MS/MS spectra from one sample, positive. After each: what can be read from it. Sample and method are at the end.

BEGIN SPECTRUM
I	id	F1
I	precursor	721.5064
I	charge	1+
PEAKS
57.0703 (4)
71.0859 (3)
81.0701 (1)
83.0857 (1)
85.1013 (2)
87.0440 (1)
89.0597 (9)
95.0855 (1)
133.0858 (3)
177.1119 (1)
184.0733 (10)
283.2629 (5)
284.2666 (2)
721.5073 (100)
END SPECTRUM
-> Low-mass fragments fit 95.0855 C7H11+, 89.0597 C4H9O2+, 87.0440 C4H7O2+, 85.1013 C6H13+, 83.0857 C6H11+, 81.0701 C6H9+, 71.0859 C5H11+, 57.0703 C4H9+. Commonly read as 89.0597 (polyethylene glycol unit), though other structures fit. Formula: undetermined. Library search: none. Observed at 5.6 min.

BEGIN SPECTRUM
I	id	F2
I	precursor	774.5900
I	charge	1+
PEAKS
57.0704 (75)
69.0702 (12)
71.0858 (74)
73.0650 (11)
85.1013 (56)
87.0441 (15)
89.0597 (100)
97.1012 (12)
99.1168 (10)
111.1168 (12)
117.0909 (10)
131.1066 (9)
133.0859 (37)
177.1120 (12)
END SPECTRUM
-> Likely formula C39H80O13 ([M+NH4]+, ion C39H84NO13+). Observed at 5.6 min.
Ranked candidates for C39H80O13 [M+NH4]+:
- CCCCCCCCCCCCCCCOCCOCCOCCOCCOCCOCCOCCOCCOCCOCCOCCOCCO 8%
- CCCCCCCCCCCCCOCC(C)OCC(C)OCCOCCOCCOCCOCCOCCOCCOCCOCCOCCO (in silico) 3%
- CCCCCCCCCCCCOCC(C)OCC(C)OCC(C)OCCOCCOCCOCCOCCOCCOCCOCCOCCO (in silico) 3%
- not listed 86%
Peak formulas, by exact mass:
- 177.1120 C8H17O4+
- 133.0859 C6H13O3+
- 131.1066 C7H15O2+
- 117.0909 C6H13O2+
- 111.1168 C8H15+
- 99.1168 C7H15+
- 97.1012 C7H13+
- 89.0597 C4H9O2+
- 87.0441 C4H7O2+
- 85.1013 C6H13+
- 73.0650 C4H9O+
- 71.0858 C5H11+
- 69.0702 C5H9+
- 57.0704 C4H9+

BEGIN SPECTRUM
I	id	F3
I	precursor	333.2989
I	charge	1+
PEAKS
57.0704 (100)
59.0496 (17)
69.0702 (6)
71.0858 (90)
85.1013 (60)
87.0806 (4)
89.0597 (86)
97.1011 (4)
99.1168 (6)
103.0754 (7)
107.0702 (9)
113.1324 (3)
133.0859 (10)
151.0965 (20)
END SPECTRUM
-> Tentatively 2-[2-(2-tridecoxyethoxy)ethoxy]ethanol, CCCCCCCCCCCCCOCCOCCOCCO or a related isomer (C19H40O4, [M+H]+). Observed at 5.6 min.
Ranked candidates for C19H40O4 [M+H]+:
- 2-[2-(2-tridecoxyethoxy)ethoxy]ethanol, CCCCCCCCCCCCCOCCOCCOCCO 63%
- 2-[2-[2-(11-methyldodecoxy)ethoxy]ethoxy]ethanol, CC(C)CCCCCCCCCCOCCOCCOCCO 4%
- not listed 33%
Peak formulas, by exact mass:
- 151.0965 C6H15O4+ loss of C13H26
- 107.0702 C4H11O3+
- 103.0754 C5H11O2+
- 99.1168 C7H15+
- 87.0806 C5H11O+
- 85.1013 C6H13+
- 71.0858 C5H11+
- 69.0702 C5H9+
- 59.0496 C3H7O+
- 57.0704 C4H9+

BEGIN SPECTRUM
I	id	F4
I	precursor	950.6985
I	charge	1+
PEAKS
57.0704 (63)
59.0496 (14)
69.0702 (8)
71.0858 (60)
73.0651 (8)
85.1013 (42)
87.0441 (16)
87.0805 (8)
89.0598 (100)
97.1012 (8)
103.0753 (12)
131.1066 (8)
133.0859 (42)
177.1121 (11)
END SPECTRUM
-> Likely formula C47H96O17 ([M+NH4]+, ion C47H100NO17+). Observed at 5.6 min.
Ranked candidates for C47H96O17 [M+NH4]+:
- CCCCCCCCCCCCCOCCOCCOCCOCCOCCOCCOCCOCCOCCCOCCCOCCOCCOCCOCCOCCOCCO 6%
- CCCCCCCCCCCCOCC(C)OCC(C)OCC(C)OCCOCCOCCOCCOCCOCCOCCOCCOCCOCCOCCOCCOCCO (in silico) 4%
- not listed 90%
Peak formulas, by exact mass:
- 177.1121 C8H17O4+
- 133.0859 C6H13O3+
- 131.1066 C7H15O2+
- 103.0753 C5H11O2+
- 97.1012 C7H13+
- 89.0598 C4H9O2+
- 87.0805 C5H11O+
- 87.0441 C4H7O2+
- 85.1013 C6H13+
- 73.0651 C4H9O+
- 71.0858 C5H11+
- 69.0702 C5H9+
- 59.0496 C3H7O+
- 57.0704 C4H9+

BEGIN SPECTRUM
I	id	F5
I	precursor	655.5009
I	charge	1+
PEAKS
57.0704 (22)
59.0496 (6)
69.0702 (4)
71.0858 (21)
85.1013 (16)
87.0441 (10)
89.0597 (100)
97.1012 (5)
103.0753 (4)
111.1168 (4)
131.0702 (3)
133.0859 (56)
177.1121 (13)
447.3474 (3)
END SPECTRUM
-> Tentatively CCCCCCCCCCCCCCOCCOCCOCCOCCOCCOCCOCCOCCOCCOCCO or a related isomer (C34H70O11, [M+H]+). Observed at 5.6 min.
Ranked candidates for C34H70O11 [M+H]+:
- CCCCCCCCCCCCCCOCCOCCOCCOCCOCCOCCOCCOCCOCCOCCO 67%
- not listed 33%
Peak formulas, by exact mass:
- 177.1121 C8H17O4+
- 133.0859 C6H13O3+
- 103.0753 C5H11O2+
- 97.1012 C7H13+
- 89.0597 C4H9O2+
- 87.0441 C4H7O2+
- 85.1013 C6H13+
- 71.0858 C5H11+
- 69.0702 C5H9+
- 59.0496 C3H7O+
- 57.0704 C4H9+

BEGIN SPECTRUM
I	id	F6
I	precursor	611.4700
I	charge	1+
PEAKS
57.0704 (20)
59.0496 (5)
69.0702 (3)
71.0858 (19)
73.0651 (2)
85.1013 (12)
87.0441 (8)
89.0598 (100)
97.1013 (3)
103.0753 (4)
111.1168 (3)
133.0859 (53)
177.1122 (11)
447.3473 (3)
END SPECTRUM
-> Tentatively CCCCCCCCCCCCCCOCCOCCOCCOCCOCCOCCOCCOCCOCCO or a related isomer (C32H66O10, [M+H]+). Observed at 5.6 min.
Ranked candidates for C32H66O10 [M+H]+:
- CCCCCCCCCCCCCCOCCOCCOCCOCCOCCOCCOCCOCCOCCO 55%
- not listed 45%
Peak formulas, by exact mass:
- 177.1122 C8H17O4+
- 133.0859 C6H13O3+
- 89.0598 C4H9O2+
- 87.0441 C4H7O2+
- 85.1013 C6H13+
- 71.0858 C5H11+
- 59.0496 C3H7O+
- 57.0704 C4H9+

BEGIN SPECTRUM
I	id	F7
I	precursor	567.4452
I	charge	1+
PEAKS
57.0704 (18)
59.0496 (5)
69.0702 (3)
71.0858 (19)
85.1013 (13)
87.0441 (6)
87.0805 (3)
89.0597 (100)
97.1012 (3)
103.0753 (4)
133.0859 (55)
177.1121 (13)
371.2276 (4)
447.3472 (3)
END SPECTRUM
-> Tentatively CCCCCCCCCCCCCCOCCOCCOCCOCCOCCOCCOCCOCCO or a related isomer (C30H62O9, [M+H]+). Observed at 5.7 min.
Ranked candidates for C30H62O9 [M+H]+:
- CCCCCCCCCCCCCCOCCOCCOCCOCCOCCOCCOCCOCCO 51%
- not listed 49%
Peak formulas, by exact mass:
- 177.1121 C8H17O4+
- 133.0859 C6H13O3+
- 103.0753 C5H11O2+
- 89.0597 C4H9O2+
- 87.0441 C4H7O2+
- 85.1013 C6H13+
- 71.0858 C5H11+
- 59.0496 C3H7O+
- 57.0704 C4H9+

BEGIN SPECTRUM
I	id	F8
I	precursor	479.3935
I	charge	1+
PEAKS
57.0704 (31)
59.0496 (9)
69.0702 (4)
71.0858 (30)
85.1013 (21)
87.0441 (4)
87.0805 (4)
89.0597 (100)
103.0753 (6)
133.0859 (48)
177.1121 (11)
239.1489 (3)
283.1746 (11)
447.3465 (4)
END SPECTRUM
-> Tentatively 3,6,9,12,15,18-Hexaoxadotriacontan-1-ol, CCCCCCCCCCCCCCOCCOCCOCCOCCOCCOCCO or a related isomer (C26H54O7, [M+H]+). Likely class: Organooxygen compounds. Observed at 5.7 min.
Ranked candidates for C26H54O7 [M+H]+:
- 3,6,9,12,15,18-Hexaoxadotriacontan-1-ol, CCCCCCCCCCCCCCOCCOCCOCCOCCOCCOCCO 66%
- not listed 34%
Peak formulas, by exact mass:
- 283.1746 C12H27O7+ loss of C14H28
- 103.0753 C5H11O2+
- 87.0805 C5H11O+
- 87.0441 C4H7O2+
- 85.1013 C6H13+
- 71.0858 C5H11+
- 69.0702 C5H9+
- 59.0496 C3H7O+
- 57.0704 C4H9+

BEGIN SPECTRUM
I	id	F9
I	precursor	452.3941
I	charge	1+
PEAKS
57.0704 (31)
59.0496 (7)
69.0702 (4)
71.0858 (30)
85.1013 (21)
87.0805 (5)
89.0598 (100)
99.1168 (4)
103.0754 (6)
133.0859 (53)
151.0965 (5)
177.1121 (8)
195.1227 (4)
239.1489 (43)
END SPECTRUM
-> Tentatively CCCCCCCCCCCCCCOCCOCCOCCOCCOCCO or a related isomer (C24H50O6, [M+NH4]+). Observed at 5.7 min.
Ranked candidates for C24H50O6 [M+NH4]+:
- CCCCCCCCCCCCCCOCCOCCOCCOCCOCCO 55%
- not listed 45%
Peak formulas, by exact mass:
- 239.1489 C10H23O6+
- 195.1227 C8H19O5+
- 151.0965 C6H15O4+
- 103.0754 C5H11O2+
- 87.0805 C5H11O+
- 85.1013 C6H13+
- 71.0858 C5H11+
- 59.0496 C3H7O+
- 57.0704 C4H9+

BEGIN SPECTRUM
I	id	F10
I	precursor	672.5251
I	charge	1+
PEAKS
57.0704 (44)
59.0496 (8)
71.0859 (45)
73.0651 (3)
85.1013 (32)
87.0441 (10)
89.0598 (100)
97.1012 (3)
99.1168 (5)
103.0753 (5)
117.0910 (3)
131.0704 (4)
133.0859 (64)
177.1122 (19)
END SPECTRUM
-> Tentatively CCCCCCCCCCCCCCOCCOCCOCCOCCOCCOCCOCCOCCOCCOCCO or a related isomer (C34H70O11, [M+NH4]+). Observed at 5.7 min.
Ranked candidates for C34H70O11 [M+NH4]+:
- CCCCCCCCCCCCCCOCCOCCOCCOCCOCCOCCOCCOCCOCCOCCO 59%
- not listed 41%
Peak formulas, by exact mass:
- 177.1122 C8H17O4+
- 133.0859 C6H13O3+
- 131.0704 C6H11O3+
- 103.0753 C5H11O2+
- 99.1168 C7H15+
- 89.0598 C4H9O2+
- 87.0441 C4H7O2+
- 85.1013 C6H13+
- 71.0859 C5H11+
- 59.0496 C3H7O+
- 57.0704 C4H9+

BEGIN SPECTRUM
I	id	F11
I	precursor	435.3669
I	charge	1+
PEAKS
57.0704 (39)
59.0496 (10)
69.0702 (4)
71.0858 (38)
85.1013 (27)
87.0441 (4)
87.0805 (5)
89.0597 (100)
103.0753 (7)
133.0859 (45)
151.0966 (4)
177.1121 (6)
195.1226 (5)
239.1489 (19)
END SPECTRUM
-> Tentatively CCCCCCCCCCCCCCOCCOCCOCCOCCOCCO or a related isomer (C24H50O6, [M+H]+). Likely class: Organooxygen compounds. Observed at 5.7 min.
Ranked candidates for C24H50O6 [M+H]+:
- CCCCCCCCCCCCCCOCCOCCOCCOCCOCCO 53%
- not listed 47%
Peak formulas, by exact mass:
- 239.1489 C10H23O6+ loss of C14H28
- 195.1226 C8H19O5+
- 151.0966 C6H15O4+
- 103.0753 C5H11O2+
- 87.0805 C5H11O+
- 85.1013 C6H13+
- 71.0858 C5H11+
- 69.0702 C5H9+
- 59.0496 C3H7O+
- 57.0704 C4H9+

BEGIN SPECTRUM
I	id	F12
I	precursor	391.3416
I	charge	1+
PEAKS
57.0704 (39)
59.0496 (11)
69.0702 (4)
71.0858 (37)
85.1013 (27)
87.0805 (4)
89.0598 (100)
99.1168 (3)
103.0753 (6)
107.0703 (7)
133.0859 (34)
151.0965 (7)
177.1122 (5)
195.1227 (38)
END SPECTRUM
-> Tentatively 2-[2-[2-(2-tetradecoxyethoxy)ethoxy]ethoxy]ethanol, CCCCCCCCCCCCCCOCCOCCOCCOCCO or a related isomer (C22H46O5, [M+H]+). Observed at 5.7 min.
Ranked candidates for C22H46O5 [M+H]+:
- 2-[2-[2-(2-tetradecoxyethoxy)ethoxy]ethoxy]ethanol, CCCCCCCCCCCCCCOCCOCCOCCOCCO 65%
- not listed 35%
Peak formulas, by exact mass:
- 195.1227 C8H19O5+ loss of C14H28
- 151.0965 C6H15O4+
- 107.0703 C4H11O3+
- 103.0753 C5H11O2+
- 87.0805 C5H11O+
- 85.1013 C6H13+
- 71.0858 C5H11+
- 69.0702 C5H9+
- 59.0496 C3H7O+
- 57.0704 C4H9+

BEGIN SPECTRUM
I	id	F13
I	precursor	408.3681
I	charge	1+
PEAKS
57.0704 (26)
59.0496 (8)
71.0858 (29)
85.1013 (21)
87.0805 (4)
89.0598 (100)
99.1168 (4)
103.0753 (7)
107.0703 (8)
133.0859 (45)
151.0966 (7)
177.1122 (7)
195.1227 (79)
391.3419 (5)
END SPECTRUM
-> Tentatively 2-[2-[2-(2-tetradecoxyethoxy)ethoxy]ethoxy]ethanol, CCCCCCCCCCCCCCOCCOCCOCCOCCO or a related isomer (C22H46O5, [M+NH4]+). Observed at 5.7 min.
Ranked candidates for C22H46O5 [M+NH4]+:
- 2-[2-[2-(2-tetradecoxyethoxy)ethoxy]ethoxy]ethanol, CCCCCCCCCCCCCCOCCOCCOCCOCCO 61%
- not listed 39%
Peak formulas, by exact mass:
- 391.3419 C22H47O5+ loss of NH3
- 195.1227 C8H19O5+
- 151.0966 C6H15O4+
- 107.0703 C4H11O3+
- 103.0753 C5H11O2+
- 85.1013 C6H13+
- 71.0858 C5H11+
- 59.0496 C3H7O+
- 57.0704 C4H9+

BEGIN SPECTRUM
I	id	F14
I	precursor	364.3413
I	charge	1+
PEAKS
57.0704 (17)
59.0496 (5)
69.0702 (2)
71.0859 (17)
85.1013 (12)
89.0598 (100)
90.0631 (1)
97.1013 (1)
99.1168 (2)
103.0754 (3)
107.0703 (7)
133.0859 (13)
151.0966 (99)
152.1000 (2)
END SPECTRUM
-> Tentatively 2-[2-(2-tetradecoxyethoxy)ethoxy]ethanol, CCCCCCCCCCCCCCOCCOCCOCCO or a related isomer (C20H42O4, [M+NH4]+). Observed at 5.7 min.
Ranked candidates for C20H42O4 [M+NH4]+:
- 2-[2-(2-tetradecoxyethoxy)ethoxy]ethanol, CCCCCCCCCCCCCCOCCOCCOCCO 59%
- not listed 41%
Peak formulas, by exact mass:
- 151.0966 C6H15O4+
- 107.0703 C4H11O3+
- 85.1013 C6H13+
- 71.0859 C5H11+
- 59.0496 C3H7O+
- 57.0704 C4H9+

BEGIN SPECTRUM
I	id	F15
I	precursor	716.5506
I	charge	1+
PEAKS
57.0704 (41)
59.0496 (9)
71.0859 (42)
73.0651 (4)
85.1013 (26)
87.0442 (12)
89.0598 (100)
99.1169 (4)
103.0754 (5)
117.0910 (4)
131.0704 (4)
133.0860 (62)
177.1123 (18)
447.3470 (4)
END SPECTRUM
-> Tentatively CCCCCCCCCCCCCCOCCOCCOCCOCCOCCOCCOCCOCCOCCOCCOCCO or a related isomer (C36H74O12, [M+NH4]+). Observed at 5.7 min.
Ranked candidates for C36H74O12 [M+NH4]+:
- CCCCCCCCCCCCCCOCCOCCOCCOCCOCCOCCOCCOCCOCCOCCOCCO 56%
- not listed 44%
Peak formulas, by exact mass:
- 177.1123 C8H17O4+
- 133.0860 C6H13O3+
- 103.0754 C5H11O2+
- 89.0598 C4H9O2+
- 87.0442 C4H7O2+
- 85.1013 C6H13+
- 71.0859 C5H11+
- 59.0496 C3H7O+
- 57.0704 C4H9+

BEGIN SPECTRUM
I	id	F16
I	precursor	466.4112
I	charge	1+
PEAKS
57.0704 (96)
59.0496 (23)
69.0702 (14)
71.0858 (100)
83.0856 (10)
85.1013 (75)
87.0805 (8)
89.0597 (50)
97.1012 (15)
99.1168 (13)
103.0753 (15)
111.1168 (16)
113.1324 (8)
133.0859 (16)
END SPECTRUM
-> Tentatively CCCCCCCCCCCCCCCOCCOCCOCCOCCOCCO or a related isomer (C25H52O6, [M+NH4]+). Observed at 5.7 min.
Ranked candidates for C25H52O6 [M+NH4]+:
- CCCCCCCCCCCCCCCOCCOCCOCCOCCOCCO 13%
- CCCCCCCCCCCCCOCC(C)OCC(C)OCCOCCOCCO 5%
- not listed 82%
Peak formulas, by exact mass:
- 113.1324 C8H17+
- 111.1168 C8H15+
- 103.0753 C5H11O2+
- 99.1168 C7H15+
- 97.1012 C7H13+
- 87.0805 C5H11O+
- 85.1013 C6H13+
- 83.0856 C6H11+
- 71.0858 C5H11+
- 69.0702 C5H9+
- 59.0496 C3H7O+
- 57.0704 C4H9+

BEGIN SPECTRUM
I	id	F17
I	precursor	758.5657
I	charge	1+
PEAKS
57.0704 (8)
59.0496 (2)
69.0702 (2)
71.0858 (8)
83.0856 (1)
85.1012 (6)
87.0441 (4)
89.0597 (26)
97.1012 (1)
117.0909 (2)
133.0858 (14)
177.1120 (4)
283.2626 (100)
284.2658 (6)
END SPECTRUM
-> Tentatively CCCCCCCCCCCCCCCC(=O)OCCOCCOCCOCCOCCOCCOCCOCCOCCOCCOCCO or a related isomer (C38H76O13, [M+NH4]+). Observed at 5.7 min.
Ranked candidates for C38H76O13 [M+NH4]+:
- CCCCCCCCCCCCCCCC(=O)OCCOCCOCCOCCOCCOCCOCCOCCOCCOCCOCCO 68%
- not listed 32%
Peak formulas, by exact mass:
- 283.2626 C18H35O2+
- 133.0858 C6H13O3+
- 89.0597 C4H9O2+
- 87.0441 C4H7O2+
- 85.1012 C6H13+
- 71.0858 C5H11+
- 57.0704 C4H9+

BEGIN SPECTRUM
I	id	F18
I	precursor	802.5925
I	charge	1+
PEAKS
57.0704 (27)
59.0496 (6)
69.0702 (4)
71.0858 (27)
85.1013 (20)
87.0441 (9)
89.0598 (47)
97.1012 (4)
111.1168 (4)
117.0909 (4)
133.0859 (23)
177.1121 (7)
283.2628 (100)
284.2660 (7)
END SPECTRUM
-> Likely formula C40H80O14 ([M+NH4]+, ion C40H84NO14+). Observed at 5.7 min.
Ranked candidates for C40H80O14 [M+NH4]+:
- CCCCCCCCCCCCCCCC(=O)OCCOCCOCCOCCOCCOCCOCCOCCOCCOCCOCCOCCO 43%
- CCCCCCCCC(CCCCCC)C(=O)OCCOCCOCCOCCOCCOCCOCCOCCOCCOCCOCCOCCO 4%
- not listed 53%
Peak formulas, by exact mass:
- 283.2628 C18H35O2+
- 177.1121 C8H17O4+
- 133.0859 C6H13O3+
- 97.1012 C7H13+
- 89.0598 C4H9O2+
- 87.0441 C4H7O2+
- 85.1013 C6H13+
- 71.0858 C5H11+
- 69.0702 C5H9+
- 59.0496 C3H7O+
- 57.0704 C4H9+

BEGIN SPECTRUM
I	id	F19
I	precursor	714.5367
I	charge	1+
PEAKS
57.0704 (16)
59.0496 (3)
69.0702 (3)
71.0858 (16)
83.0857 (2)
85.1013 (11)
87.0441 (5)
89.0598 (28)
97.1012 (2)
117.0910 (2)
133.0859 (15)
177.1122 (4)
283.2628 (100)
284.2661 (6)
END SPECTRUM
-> Tentatively CCCCCCCCCCCCCCCC(=O)OCCOCCOCCOCCOCCOCCOCCOCCOCCOCCO or a related isomer (C36H72O12, [M+NH4]+). Likely class: Fatty Acyls. Observed at 5.8 min.
Ranked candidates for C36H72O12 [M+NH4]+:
- CCCCCCCCCCCCCCCC(=O)OCCOCCOCCOCCOCCOCCOCCOCCOCCOCCO 62%
- not listed 38%
Peak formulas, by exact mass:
- 283.2628 C18H35O2+
- 177.1122 C8H17O4+
- 133.0859 C6H13O3+
- 89.0598 C4H9O2+
- 87.0441 C4H7O2+
- 85.1013 C6H13+
- 71.0858 C5H11+
- 57.0704 C4H9+

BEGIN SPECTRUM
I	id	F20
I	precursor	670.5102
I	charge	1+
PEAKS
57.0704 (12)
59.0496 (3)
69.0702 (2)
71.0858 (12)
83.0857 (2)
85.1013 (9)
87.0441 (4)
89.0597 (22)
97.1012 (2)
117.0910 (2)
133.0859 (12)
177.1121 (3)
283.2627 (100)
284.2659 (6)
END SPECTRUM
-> [M+NH4]+ of C34H68O11; probably CCCCCCCCCCCCCCCC(=O)OCCOCCOCCOCCOCCOCCOCCOCCOCCO or a near isomer. Observed at 5.8 min.
Ranked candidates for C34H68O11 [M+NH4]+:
- CCCCCCCCCCCCCCCC(=O)OCCOCCOCCOCCOCCOCCOCCOCCOCCO 74%
- not listed 26%
Peak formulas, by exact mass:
- 283.2627 C18H35O2+
- 133.0859 C6H13O3+
- 89.0597 C4H9O2+
- 85.1013 C6H13+
- 71.0858 C5H11+
- 57.0704 C4H9+

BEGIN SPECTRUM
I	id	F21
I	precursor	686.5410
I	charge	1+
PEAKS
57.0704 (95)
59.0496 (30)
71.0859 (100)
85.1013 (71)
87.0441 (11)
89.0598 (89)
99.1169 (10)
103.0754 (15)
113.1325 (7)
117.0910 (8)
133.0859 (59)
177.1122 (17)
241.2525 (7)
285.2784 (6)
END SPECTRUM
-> Tentatively CCCCCCCCCCCCCCCOCCOCCOCCOCCOCCOCCOCCOCCOCCOCCO or a related isomer (C35H72O11, [M+NH4]+). Observed at 5.8 min.
Ranked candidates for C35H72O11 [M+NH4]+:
- CCCCCCCCCCCCCCCOCCOCCOCCOCCOCCOCCOCCOCCOCCOCCO 40%
- not listed 60%
Peak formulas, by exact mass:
- 285.2784 C18H37O2+
- 241.2525 C16H33O+
- 177.1122 C8H17O4+
- 133.0859 C6H13O3+
- 117.0910 C6H13O2+
- 113.1325 C8H17+
- 103.0754 C5H11O2+
- 99.1169 C7H15+
- 89.0598 C4H9O2+
- 87.0441 C4H7O2+
- 85.1013 C6H13+
- 71.0859 C5H11+
- 59.0496 C3H7O+
- 57.0704 C4H9+

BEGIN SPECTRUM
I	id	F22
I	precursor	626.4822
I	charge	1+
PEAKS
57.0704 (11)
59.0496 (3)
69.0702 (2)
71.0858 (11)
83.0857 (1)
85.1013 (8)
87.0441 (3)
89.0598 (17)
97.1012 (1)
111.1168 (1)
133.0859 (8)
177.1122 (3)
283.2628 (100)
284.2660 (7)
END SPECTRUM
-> [M+NH4]+ of C32H64O10; probably CCCCCCCCCCCCCCCC(=O)OCCOCCOCCOCCOCCOCCOCCOCCO or a near isomer. Observed at 5.8 min.
Ranked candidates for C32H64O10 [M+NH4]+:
- CCCCCCCCCCCCCCCC(=O)OCCOCCOCCOCCOCCOCCOCCOCCO 77%
- not listed 23%
Peak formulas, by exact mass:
- 283.2628 C18H35O2+
- 133.0859 C6H13O3+
- 89.0598 C4H9O2+
- 85.1013 C6H13+
- 71.0858 C5H11+
- 57.0704 C4H9+

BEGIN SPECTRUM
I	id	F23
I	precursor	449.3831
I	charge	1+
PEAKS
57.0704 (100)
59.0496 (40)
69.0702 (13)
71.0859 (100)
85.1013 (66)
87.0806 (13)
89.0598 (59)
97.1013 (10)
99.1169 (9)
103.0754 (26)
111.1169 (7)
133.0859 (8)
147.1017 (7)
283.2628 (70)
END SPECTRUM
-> Low-mass fragments fit 111.1169 C8H15+, 99.1169 C7H15+, 97.1013 C7H13+, 89.0598 C4H9O2+, 85.1013 C6H13+, 71.0859 C5H11+, 69.0702 C5H9+, 59.0496 C3H7O+, 57.0704 C4H9+. Commonly read as 89.0598 (polyethylene glycol unit), though other structures fit. Candidate ion formulas, none certain: C25H53O6+ 0.42. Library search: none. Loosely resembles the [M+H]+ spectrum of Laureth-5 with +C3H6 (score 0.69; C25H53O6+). Observed at 5.8 min.

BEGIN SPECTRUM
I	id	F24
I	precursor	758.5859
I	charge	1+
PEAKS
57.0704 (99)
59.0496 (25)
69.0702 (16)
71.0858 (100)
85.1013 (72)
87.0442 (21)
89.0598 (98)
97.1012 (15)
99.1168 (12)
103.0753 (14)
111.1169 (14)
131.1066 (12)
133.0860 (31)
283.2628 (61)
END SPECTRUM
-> Low-mass fragments fit 111.1169 C8H15+, 99.1168 C7H15+, 97.1012 C7H13+, 89.0598 C4H9O2+, 87.0442 C4H7O2+, 85.1013 C6H13+, 71.0858 C5H11+, 69.0702 C5H9+, 59.0496 C3H7O+, 57.0704 C4H9+. Commonly read as 89.0598 (polyethylene glycol unit), though other structures fit. Formula: undetermined. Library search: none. Observed at 5.8 min.

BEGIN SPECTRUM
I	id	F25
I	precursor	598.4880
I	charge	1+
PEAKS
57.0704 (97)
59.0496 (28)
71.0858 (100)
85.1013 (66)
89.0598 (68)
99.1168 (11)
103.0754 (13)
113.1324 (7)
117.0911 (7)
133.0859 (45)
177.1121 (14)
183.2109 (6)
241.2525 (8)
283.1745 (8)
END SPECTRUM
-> Tentatively CCCCCCCCCCCCCCCOCCOCCOCCOCCOCCOCCOCCOCCO or a related isomer (C31H64O9, [M+NH4]+). Likely class: Organooxygen compounds. Observed at 5.8 min.
Ranked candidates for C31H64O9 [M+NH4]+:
- CCCCCCCCCCCCCCCOCCOCCOCCOCCOCCOCCOCCOCCO 62%
- not listed 38%
Peak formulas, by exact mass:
- 283.1745 C12H27O7+
- 241.2525 C16H33O+
- 183.2109 C13H27+
- 117.0911 C6H13O2+
- 113.1324 C8H17+
- 103.0754 C5H11O2+
- 99.1168 C7H15+
- 85.1013 C6H13+
- 71.0858 C5H11+
- 59.0496 C3H7O+
- 57.0704 C4H9+

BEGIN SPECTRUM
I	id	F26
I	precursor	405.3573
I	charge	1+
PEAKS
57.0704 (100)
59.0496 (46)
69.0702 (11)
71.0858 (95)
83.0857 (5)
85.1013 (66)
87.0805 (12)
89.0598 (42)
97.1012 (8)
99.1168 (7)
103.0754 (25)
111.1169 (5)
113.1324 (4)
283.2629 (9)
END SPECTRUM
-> Likely formula C23H48O5 ([M+H]+, ion C23H49O5+). Observed at 5.8 min.
Peak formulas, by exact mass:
- 113.1324 C8H17+
- 111.1169 C8H15+
- 103.0754 C5H11O2+
- 99.1168 C7H15+
- 97.1012 C7H13+
- 87.0805 C5H11O+
- 85.1013 C6H13+
- 83.0857 C6H11+
- 71.0858 C5H11+
- 69.0702 C5H9+
- 59.0496 C3H7O+
- 57.0704 C4H9+

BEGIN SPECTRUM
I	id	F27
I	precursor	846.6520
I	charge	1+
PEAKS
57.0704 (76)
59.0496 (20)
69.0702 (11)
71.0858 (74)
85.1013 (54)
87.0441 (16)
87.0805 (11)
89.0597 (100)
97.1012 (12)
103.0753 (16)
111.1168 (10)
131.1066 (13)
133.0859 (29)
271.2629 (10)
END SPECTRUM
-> Likely formula C43H88O14 ([M+NH4]+, ion C43H92NO14+). Observed at 5.8 min.
Peak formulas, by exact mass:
- 271.2629 C17H35O2+
- 133.0859 C6H13O3+
- 131.1066 C7H15O2+
- 111.1168 C8H15+
- 103.0753 C5H11O2+
- 97.1012 C7H13+
- 89.0597 C4H9O2+
- 87.0805 C5H11O+
- 87.0441 C4H7O2+
- 85.1013 C6H13+
- 71.0858 C5H11+
- 69.0702 C5H9+
- 59.0496 C3H7O+
- 57.0704 C4H9+

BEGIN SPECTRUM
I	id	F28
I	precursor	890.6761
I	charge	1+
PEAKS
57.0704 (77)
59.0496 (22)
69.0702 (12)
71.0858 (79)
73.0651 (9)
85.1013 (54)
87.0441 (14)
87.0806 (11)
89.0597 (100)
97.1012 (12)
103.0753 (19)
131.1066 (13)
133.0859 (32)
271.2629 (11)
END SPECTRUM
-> Tentatively CCCCCCCCCCCCCCCCCOCCOCCOCCOCCOCCOCCOCCOCCOCCOCCOCCOCCOCCOCCO or a related isomer (C45H92O15, [M+NH4]+). Likely class: Organooxygen compounds. Observed at 5.8 min.
Peak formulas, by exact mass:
- 271.2629 C17H35O2+
- 133.0859 C6H13O3+
- 131.1066 C7H15O2+
- 103.0753 C5H11O2+
- 97.1012 C7H13+
- 89.0597 C4H9O2+
- 87.0806 C5H11O+
- 87.0441 C4H7O2+
- 85.1013 C6H13+
- 73.0651 C4H9O+
- 71.0858 C5H11+
- 69.0702 C5H9+
- 59.0496 C3H7O+
- 57.0704 C4H9+

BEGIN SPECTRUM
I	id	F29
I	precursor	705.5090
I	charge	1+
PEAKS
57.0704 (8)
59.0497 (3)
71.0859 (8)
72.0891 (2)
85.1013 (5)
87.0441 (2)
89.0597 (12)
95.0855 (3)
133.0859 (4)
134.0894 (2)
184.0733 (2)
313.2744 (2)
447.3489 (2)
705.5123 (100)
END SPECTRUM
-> Tentatively CCCCCCCCCCCCCCCCOCCOCCOCCOCCOCCOCCOCCOCCOCCOCCO or a related isomer (C36H74O11, [M+Na]+). This ion alone may not settle the call. Observed at 5.8 min.
Peak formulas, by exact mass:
- 705.5123 precursor
- 313.2744 C19H37O3+
- 184.0733 C9H12O4+•
- 133.0859 C6H13O3+
- 95.0855 C7H11+
- 89.0597 C4H9O2+
- 87.0441 C4H7O2+
- 85.1013 C6H13+
- 71.0859 C5H11+
- 59.0497 C3H7O+
- 57.0704 C4H9+

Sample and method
Sample origin: Homo sapiens
Acquired on: Q Exactive
Clinical group: healthy
Extract: ethanol-water (9:1)
Method: C18 positive ESI, Q Exactive
Material: anal region
Data set: Amerindians UrbanizationGradient
